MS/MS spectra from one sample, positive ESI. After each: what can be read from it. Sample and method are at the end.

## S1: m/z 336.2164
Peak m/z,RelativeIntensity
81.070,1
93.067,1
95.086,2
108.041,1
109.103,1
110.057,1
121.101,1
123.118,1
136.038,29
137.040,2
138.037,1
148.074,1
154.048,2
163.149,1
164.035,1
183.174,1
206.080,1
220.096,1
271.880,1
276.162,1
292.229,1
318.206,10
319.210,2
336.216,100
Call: Tentative composition C19H30NO4+. The call may need more than this one scan. It comes off at 372 s.

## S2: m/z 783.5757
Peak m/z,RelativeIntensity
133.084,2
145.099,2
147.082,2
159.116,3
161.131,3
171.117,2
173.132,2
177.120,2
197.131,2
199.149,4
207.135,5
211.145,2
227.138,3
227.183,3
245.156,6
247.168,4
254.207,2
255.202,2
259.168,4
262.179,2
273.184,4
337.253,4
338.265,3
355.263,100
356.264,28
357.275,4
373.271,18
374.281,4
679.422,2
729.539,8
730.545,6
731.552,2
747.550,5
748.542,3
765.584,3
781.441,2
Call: [M+H]+ of C48H78O8; a weak lead is CC(CCC(=O)O)C1CCC2C3C(O)CC4CC(OC(=O)CCC(C)C5CCC6C7C(O)CC8CC(O)CCC8(C)C7CC(O)C56C)CCC4(C)C3CCC12C or something close to it. It comes off at 406 s.
Candidates for C48H78O8 [M+H]+, with the chance of each: CC(CCC(=O)O)C1CCC2C3C(O)CC4CC(OC(=O)CCC(C)C5CCC6C7C(O)CC8CC(O)CCC8(C)C7CC(O)C56C)CCC4(C)C3CCC12C (42%); CC(CCC(=O)OC1CCC2(C)C(C1)CC(O)C1C2CC(O)C2(C)C(C(C)CCC(=O)O)CCC12)C1CCC2C3CCC4CC(O)CCC4(C)C3CC(O)C12C (12%); CC(CCC(=O)OC1CCC2(C)C(C1)CC(O)C1C2CC(O)C2(C)C(C(C)CCC(=O)O)CCC12)C1CCC2C3C(O)CC4CC(O)CCC4(C)C3CCC12C (7%); something else (39%)
Peaks: 247.168: C16H23O2+; 355.263: C24H35O2+; 373.271: C24H37O3+; 747.550: C48H75O6+

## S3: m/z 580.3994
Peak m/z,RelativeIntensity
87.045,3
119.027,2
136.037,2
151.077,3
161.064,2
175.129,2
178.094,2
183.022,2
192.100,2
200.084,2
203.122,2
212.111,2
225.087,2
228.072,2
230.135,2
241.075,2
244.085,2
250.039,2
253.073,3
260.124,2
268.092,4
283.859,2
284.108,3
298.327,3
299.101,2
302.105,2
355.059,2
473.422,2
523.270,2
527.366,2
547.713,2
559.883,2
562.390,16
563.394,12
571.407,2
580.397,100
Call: Tentative composition C36H54NO5+. It comes off at 604 s.

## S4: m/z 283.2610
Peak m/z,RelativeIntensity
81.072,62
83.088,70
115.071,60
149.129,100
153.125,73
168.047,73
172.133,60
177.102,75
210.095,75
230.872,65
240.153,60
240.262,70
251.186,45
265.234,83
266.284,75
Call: Tentative composition C18H35O2+. This scan alone may not settle the call. Much of the strong signal is not assigned to this ion. It comes off at 512 s.

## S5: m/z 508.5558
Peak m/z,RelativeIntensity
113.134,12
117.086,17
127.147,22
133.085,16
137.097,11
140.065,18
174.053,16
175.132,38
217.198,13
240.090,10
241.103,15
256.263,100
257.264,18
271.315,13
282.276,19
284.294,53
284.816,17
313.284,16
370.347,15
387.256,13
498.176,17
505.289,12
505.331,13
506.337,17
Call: Fragments with one fitting formula: 137.097 C9H13O+, 127.147 C9H19+. It comes off at 518 s.

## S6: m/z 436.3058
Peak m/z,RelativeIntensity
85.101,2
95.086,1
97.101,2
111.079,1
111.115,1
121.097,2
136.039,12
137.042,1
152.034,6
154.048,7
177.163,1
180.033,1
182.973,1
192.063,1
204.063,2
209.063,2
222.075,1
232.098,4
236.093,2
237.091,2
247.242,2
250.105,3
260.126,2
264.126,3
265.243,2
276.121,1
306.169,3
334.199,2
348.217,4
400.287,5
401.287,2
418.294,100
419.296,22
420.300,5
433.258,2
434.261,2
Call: Tentative composition C25H42NO5+. This ion alone may not settle the call. It comes off at 384 s.
Peaks: 136.039: C7H6NO2+; 152.034: C7H6NO3+; 418.294: C25H40NO4+

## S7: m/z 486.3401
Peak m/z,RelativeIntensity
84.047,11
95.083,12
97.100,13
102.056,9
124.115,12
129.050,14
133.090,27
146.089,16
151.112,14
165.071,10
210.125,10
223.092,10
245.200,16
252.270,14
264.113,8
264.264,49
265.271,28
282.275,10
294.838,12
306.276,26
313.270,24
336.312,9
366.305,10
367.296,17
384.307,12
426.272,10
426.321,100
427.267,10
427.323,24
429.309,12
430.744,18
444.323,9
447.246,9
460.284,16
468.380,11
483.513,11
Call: Losses from the precursor: C6H12O6 to 306.276. Fragments with one fitting formula: 151.112 C10H15O+. It comes off at 451 s.

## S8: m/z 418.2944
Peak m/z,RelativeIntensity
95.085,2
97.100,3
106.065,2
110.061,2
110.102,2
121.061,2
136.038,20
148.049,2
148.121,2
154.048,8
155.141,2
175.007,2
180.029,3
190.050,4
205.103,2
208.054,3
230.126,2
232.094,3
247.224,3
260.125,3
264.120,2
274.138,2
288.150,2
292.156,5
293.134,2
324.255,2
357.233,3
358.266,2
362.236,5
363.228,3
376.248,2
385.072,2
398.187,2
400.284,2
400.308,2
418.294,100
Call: Tentative composition C25H40NO4+. This scan alone may not settle the call. It comes off at 384 s.

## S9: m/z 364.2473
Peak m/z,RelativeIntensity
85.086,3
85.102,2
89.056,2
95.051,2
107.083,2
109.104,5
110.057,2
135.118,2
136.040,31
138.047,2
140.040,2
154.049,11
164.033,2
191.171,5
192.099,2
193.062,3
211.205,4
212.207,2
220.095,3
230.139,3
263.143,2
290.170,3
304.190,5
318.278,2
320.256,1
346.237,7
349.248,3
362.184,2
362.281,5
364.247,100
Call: Ion C21H34NO4+, likely [M+H]+ of C21H33NO4; structure open. Likely class: Benzene and substituted derivatives. It comes off at 411 s.
Peaks: 85.102: C6H13+; 136.040: C7H6NO2+; 154.049: C7H8NO3+; 211.205: C14H27O+; 220.095: C12H14NO3+; 230.139: C11H20NO4+; 304.190: C18H26NO3+; 320.256: C20H34NO2+; 346.237: C21H32NO3+; 364.247: C21H34NO4+ (precursor)

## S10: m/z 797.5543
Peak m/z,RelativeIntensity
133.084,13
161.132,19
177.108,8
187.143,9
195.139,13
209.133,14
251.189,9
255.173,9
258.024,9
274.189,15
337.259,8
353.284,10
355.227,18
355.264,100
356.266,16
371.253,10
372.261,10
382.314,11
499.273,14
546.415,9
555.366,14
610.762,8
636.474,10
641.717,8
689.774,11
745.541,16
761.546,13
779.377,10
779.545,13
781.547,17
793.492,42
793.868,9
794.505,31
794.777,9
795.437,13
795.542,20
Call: Tentative composition C48H77O9+. This scan alone may not settle the call. It comes off at 402 s.

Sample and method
Source: Homo sapiens
Acquired on: maXis impact HD
Sample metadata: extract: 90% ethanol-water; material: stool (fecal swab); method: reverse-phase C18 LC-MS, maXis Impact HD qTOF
Title: American Gut Phase 1 - Metabolomics
